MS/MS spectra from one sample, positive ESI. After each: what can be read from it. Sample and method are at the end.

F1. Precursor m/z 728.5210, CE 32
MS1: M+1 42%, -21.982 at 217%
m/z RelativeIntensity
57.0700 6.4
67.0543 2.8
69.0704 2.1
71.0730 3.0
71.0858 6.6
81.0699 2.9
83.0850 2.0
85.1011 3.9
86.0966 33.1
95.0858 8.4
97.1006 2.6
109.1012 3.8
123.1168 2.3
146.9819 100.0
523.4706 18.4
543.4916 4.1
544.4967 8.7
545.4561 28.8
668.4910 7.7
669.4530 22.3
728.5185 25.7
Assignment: Ion C38H76NNaO8P+, likely [M+Na]+ of C38H76NO8P; structure open. Likely class: Glycerophospholipids. Observed at 1076 s.

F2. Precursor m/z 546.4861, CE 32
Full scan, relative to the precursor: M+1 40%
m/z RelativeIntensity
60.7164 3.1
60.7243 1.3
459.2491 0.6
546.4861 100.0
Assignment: Composition C33H65NNaO3+; not identified further. This ion alone may not settle the call. Observed at 1077 s.

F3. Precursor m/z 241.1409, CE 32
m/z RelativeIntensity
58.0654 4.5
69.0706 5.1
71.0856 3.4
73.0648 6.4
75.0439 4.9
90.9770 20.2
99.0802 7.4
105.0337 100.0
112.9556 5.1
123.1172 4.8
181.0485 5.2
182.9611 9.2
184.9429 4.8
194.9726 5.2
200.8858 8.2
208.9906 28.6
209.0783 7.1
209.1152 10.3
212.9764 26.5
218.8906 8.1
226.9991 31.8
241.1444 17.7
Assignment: Fragments with one fitting formula: 99.0802 C6H11O+, 73.0648 C4H9O+. The spectrum may be mixed. Observed at 1077 s.

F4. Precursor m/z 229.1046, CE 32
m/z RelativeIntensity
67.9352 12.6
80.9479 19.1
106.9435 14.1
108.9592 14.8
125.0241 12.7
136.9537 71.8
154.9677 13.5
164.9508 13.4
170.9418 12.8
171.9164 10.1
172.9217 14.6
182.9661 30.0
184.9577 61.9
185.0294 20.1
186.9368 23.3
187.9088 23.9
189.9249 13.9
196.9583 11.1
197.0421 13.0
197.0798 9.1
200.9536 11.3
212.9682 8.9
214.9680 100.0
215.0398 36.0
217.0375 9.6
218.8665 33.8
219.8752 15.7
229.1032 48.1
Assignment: Likely inorganic or metal-containing ion. The spectrum may be mixed. Observed at 1077 s.

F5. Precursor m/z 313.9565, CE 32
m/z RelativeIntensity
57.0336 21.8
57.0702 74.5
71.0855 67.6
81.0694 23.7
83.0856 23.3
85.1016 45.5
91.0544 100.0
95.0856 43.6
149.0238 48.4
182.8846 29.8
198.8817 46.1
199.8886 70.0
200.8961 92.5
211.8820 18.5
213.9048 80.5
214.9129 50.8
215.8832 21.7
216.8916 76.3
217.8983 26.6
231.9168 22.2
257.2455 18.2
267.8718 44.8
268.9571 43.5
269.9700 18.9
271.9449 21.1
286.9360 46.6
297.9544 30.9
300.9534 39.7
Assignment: Likely inorganic or metal-containing ion. The spectrum may be mixed. Observed at 1077 s.

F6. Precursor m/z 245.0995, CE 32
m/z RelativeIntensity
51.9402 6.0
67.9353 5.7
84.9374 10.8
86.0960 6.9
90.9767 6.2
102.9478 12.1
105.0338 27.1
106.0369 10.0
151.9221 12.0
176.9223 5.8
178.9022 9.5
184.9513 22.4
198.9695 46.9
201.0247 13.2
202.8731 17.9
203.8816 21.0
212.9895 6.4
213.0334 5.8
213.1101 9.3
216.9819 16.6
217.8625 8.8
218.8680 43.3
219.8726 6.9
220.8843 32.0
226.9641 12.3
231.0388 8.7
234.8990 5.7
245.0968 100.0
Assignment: Fragments with one fitting formula: 86.0960 C5H12N+. The spectrum may be mixed. Observed at 1077 s.

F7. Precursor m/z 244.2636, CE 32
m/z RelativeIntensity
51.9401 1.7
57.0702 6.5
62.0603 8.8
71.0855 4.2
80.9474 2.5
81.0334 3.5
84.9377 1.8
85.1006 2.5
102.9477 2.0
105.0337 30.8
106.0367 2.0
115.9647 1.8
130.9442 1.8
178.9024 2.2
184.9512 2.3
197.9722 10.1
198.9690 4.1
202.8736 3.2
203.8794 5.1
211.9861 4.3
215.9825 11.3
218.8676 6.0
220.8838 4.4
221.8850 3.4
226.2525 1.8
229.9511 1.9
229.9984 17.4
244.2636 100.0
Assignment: Ion C15H34NO+, likely [M+H]+ of C15H33NO; structure open. The spectrum may be mixed. Observed at 1078 s.

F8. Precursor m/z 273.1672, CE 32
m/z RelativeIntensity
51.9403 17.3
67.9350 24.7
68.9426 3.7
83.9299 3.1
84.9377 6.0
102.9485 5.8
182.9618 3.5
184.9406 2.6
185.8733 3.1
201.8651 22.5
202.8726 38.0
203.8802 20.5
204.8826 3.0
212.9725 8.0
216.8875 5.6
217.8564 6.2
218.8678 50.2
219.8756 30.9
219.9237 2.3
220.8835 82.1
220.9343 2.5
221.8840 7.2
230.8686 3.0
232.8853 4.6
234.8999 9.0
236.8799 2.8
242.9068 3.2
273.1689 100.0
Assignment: Likely inorganic or metal-containing ion. The spectrum may be mixed. Observed at 1078 s.

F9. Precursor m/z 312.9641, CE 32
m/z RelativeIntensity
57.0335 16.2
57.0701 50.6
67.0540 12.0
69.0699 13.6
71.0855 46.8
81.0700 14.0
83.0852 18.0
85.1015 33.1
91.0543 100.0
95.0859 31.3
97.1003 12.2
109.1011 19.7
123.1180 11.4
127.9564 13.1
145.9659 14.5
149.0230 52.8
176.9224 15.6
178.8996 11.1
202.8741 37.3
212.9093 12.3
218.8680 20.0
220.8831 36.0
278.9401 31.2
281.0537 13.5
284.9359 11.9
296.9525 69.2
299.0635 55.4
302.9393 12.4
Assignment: Fragments with one fitting formula: 91.0543 C7H7+, 71.0855 C5H11+, 57.0701 C4H9+. The spectrum may be mixed. Observed at 1078 s.

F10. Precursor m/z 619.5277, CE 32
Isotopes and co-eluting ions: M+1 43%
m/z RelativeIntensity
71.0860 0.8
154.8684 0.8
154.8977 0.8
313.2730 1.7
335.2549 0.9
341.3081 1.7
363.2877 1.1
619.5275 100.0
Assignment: Composition C37H72NaO5+; not identified further. Likely class: Glycerolipids. Observed at 1079 s.

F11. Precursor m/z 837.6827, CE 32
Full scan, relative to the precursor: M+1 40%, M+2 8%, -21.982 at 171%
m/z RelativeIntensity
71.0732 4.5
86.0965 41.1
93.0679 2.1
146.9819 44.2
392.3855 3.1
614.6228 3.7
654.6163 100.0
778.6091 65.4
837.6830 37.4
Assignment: Likely the lipid SM 42:1;O2 (C47H95N2O6P, [M+Na]+). Observed at 1079 s.

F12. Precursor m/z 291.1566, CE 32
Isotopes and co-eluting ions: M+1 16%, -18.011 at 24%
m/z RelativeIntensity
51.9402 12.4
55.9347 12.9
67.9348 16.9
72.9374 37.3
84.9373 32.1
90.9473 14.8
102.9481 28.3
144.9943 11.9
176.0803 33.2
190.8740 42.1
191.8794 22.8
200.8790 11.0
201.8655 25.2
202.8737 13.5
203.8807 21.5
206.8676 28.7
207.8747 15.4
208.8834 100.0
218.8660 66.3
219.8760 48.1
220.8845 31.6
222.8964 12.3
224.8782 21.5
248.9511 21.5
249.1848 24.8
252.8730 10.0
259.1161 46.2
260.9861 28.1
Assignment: Likely inorganic or metal-containing ion. Observed at 1080 s.

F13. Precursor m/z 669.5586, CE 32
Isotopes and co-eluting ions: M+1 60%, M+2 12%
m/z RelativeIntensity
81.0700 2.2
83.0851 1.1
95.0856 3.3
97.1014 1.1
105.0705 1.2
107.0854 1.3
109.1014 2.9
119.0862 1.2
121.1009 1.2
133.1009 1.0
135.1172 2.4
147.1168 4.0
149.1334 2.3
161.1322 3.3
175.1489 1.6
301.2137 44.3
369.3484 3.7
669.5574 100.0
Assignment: Tentatively the lipid CE 18:3 (C45H74O2, [M+Na]+). Observed at 1081 s.

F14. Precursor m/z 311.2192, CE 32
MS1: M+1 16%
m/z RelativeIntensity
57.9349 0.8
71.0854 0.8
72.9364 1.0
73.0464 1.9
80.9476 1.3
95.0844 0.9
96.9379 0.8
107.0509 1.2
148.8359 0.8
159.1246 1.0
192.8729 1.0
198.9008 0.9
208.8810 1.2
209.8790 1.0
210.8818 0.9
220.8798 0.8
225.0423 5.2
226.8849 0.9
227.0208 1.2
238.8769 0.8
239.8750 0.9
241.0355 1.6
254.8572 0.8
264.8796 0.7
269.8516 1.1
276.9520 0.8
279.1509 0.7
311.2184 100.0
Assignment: Likely magnesium adduct ion: MgC18H32ONa+. This scan alone may not settle the call. Observed at 1081 s.

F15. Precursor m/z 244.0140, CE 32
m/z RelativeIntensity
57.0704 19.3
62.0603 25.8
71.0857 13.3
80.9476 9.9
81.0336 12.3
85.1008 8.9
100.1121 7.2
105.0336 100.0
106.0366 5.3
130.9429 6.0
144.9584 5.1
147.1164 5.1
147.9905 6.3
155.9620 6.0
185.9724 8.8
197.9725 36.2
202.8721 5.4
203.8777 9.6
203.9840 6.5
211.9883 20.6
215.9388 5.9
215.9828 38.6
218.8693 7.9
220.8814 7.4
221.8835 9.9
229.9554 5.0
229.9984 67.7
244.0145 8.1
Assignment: Mass differences fit C2H4 to 215.9828, C2H6O to 197.9725. Fragments with one fitting formula: 81.0336 C5H5O+, 62.0603 C2H8NO+. The spectrum may be mixed. Observed at 1081 s.

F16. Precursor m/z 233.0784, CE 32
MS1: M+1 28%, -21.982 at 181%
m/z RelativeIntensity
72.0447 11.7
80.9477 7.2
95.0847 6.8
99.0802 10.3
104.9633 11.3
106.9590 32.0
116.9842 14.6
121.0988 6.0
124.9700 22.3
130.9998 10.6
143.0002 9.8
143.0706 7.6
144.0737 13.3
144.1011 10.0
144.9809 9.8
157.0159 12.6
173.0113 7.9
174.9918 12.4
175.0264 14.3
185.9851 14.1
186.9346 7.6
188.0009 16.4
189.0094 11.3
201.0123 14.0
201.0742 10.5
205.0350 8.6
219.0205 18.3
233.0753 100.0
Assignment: Fragments with one fitting formula: 143.0706 C7H11O3+, 99.0802 C6H11O+, 72.0447 C3H6NO+. Observed at 1082 s.

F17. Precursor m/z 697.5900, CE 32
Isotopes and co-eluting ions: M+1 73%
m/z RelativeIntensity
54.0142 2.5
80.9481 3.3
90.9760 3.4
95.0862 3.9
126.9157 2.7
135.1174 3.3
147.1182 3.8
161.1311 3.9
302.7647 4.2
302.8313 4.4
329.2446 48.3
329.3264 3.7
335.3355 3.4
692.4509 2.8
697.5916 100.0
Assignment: Ion C47H78NaO2+, likely [M+Na]+ of C47H78O2; structure open. Likely class: Steroids and steroid derivatives. This scan alone may not settle the call. Observed at 1082 s.

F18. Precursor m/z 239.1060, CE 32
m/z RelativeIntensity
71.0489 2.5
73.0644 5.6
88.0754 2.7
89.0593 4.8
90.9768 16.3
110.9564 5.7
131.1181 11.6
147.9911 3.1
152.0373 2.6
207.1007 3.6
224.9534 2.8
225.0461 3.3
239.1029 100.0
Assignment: Tentative composition C8H19N2O4S+. This spectrum alone may not be enough to confirm it. The spectrum may be mixed. Observed at 1083 s.

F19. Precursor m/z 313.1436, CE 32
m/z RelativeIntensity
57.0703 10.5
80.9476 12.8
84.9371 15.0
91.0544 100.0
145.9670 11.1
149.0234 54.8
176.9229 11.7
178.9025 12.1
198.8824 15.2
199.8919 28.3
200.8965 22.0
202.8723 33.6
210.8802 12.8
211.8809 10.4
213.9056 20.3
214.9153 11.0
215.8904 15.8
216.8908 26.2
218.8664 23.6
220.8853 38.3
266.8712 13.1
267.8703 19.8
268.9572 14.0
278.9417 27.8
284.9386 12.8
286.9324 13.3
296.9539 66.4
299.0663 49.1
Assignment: Tentatively Benzyl butyl phthalate, CCCCOC(=O)c1ccccc1C(=O)OCc1ccccc1 or a related isomer (C19H20O4, [M+H]+). Much of the strong signal is not assigned to this ion. The spectrum may be mixed. Observed at 1083 s.

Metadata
Source: Homo sapiens
MS platform: Thermo Q Exactive HF-X Orbitrap
Study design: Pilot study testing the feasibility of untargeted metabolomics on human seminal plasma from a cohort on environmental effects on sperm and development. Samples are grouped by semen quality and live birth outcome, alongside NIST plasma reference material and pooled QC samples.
Birth outcome: Not-live birth
Material: seminal plasma
Clinical group: normal semen quality
Sample: seminal quality: NSQ
Dataset: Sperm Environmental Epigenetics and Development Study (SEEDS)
